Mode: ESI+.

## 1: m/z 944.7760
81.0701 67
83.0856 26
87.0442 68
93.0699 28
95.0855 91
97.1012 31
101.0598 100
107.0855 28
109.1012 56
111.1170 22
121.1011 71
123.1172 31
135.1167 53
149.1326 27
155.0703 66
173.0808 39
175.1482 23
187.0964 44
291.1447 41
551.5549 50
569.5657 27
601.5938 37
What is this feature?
By mass alone: 155.0703 C8H11O3+, 149.1326 C11H17+, 135.1167 C10H15+, 123.1172 C9H15+, 121.1011 C9H13+, 111.1170 C8H15+, 109.1012 C8H13+, 107.0855 C8H11+, 101.0598 C5H9O2+, 97.1012 C7H13+, 95.0855 C7H11+, 93.0699 C7H9+, 87.0442 C4H7O2+, 83.0856 C6H11+, 81.0701 C6H9+. No formula scored well. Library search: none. Elutes at 12.8 min.

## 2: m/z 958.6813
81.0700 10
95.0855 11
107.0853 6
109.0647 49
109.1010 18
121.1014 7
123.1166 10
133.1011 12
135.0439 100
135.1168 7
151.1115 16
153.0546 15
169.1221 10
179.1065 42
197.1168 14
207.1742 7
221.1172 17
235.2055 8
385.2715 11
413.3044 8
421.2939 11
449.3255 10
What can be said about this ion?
By mass alone: 153.0546 C8H9O3+, 135.1168 C10H15+, 133.1011 C10H13+, 123.1166 C9H15+, 121.1014 C9H13+, 109.1010 C8H13+, 109.0647 C7H9O+, 107.0853 C8H11+, 95.0855 C7H11+, 81.0700 C6H9+. No formula scored well. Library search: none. Elutes at 12.0 min.

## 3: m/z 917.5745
95.0512 4
102.8479 4
282.7677 5
337.9215 4
479.2448 6
489.2383 4 C29H33N2O5+
551.2637 100 C33H35N4O4+
552.2741 28 C35H38NO5+
579.5374 4
639.2825 23 C36H39N4O7+
795.0339 5
825.6037 5
917.5719 11 precursor
Best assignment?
Tentative composition C56H77N4O7+. Estimated probability 0.68. Elutes at 12.8 min.
Candidates for C56H76N4O7 [M+H]+, with the chance of each: C=Cc1c(C)c2cc3nc(c4c5nc(cc6[nH]c(cc1[nH]2)c(C)c6CC)C(C)=C5C(=O)OC4(OC)C(=O)OC)C(CCC(=O)OCC=C(C)CCCC(C)CCCC(C)CCCC(C)C)C3C 0.17; C=Cc1c2[nH]c(c1C)C=C1N=C(C(=C(O)C(=O)OC)C3=NC(=CC4=NC(=C2)C(C)=C4CC)C(C)=C3C(=O)OC)C(CCC(=O)OCC=C(C)CCCC(C)CCCC(C)CCCC(C)C)C1C 0.06; not listed 0.77

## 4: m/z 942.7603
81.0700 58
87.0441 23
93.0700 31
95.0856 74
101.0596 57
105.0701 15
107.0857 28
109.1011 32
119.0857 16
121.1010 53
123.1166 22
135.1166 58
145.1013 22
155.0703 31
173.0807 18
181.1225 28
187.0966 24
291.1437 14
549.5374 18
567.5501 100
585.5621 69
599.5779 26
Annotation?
By mass alone: 155.0703 C8H11O3+, 145.1013 C11H13+, 135.1166 C10H15+, 123.1166 C9H15+, 121.1010 C9H13+, 119.0857 C9H11+, 109.1011 C8H13+, 107.0857 C8H11+, 105.0701 C8H9+, 101.0596 C5H9O2+, 95.0856 C7H11+, 93.0700 C7H9+, 87.0441 C4H7O2+, 81.0700 C6H9+. No formula scored well. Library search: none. Elutes at 12.7 min.

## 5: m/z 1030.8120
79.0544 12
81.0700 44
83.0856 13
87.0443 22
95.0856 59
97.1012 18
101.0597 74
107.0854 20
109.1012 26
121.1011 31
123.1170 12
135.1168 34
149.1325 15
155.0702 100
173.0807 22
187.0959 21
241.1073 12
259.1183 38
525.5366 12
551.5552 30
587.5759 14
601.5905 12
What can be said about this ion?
By mass alone: 155.0702 C8H11O3+, 149.1325 C11H17+, 135.1168 C10H15+, 123.1170 C9H15+, 121.1011 C9H13+, 109.1012 C8H13+, 107.0854 C8H11+, 101.0597 C5H9O2+, 97.1012 C7H13+, 95.0856 C7H11+, 87.0443 C4H7O2+, 83.0856 C6H11+, 81.0700 C6H9+, 79.0544 C6H7+. No formula scored well. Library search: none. Elutes at 12.8 min.

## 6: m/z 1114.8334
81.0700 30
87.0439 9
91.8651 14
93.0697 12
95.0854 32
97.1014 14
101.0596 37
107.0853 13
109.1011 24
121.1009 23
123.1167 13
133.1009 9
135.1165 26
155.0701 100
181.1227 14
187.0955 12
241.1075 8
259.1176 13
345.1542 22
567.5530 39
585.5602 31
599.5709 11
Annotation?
By mass alone: 155.0701 C8H11O3+, 135.1165 C10H15+, 133.1009 C10H13+, 123.1167 C9H15+, 121.1009 C9H13+, 109.1011 C8H13+, 107.0853 C8H11+, 101.0596 C5H9O2+, 97.1014 C7H13+, 95.0854 C7H11+, 93.0697 C7H9+, 87.0439 C4H7O2+, 81.0700 C6H9+. No formula scored well. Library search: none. Elutes at 12.6 min.

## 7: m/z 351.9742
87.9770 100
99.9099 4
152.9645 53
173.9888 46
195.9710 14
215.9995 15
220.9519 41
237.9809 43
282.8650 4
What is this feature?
Likely inorganic or metal-containing ion. Estimated probability 0.80. Elutes at 12.8 min.

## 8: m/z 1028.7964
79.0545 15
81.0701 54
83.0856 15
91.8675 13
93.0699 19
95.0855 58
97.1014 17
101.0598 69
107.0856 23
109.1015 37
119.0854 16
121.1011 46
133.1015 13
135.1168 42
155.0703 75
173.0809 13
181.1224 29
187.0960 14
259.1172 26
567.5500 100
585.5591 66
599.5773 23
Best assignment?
By mass alone: 155.0703 C8H11O3+, 135.1168 C10H15+, 133.1015 C10H13+, 121.1011 C9H13+, 119.0854 C9H11+, 109.1015 C8H13+, 107.0856 C8H11+, 101.0598 C5H9O2+, 97.1014 C7H13+, 95.0855 C7H11+, 93.0699 C7H9+, 83.0856 C6H11+, 81.0701 C6H9+, 79.0545 C6H7+. No formula scored well. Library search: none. Elutes at 12.7 min.

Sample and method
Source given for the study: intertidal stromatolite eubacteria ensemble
Instrument: Q Exactive
Preparation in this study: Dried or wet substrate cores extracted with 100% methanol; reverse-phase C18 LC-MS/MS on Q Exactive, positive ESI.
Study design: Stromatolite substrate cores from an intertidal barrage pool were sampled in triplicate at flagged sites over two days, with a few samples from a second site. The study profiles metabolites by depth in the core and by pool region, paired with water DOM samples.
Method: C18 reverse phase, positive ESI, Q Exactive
Extract: methanol (100%)
Core depth: top
Material: stromatolite substrate core
Project: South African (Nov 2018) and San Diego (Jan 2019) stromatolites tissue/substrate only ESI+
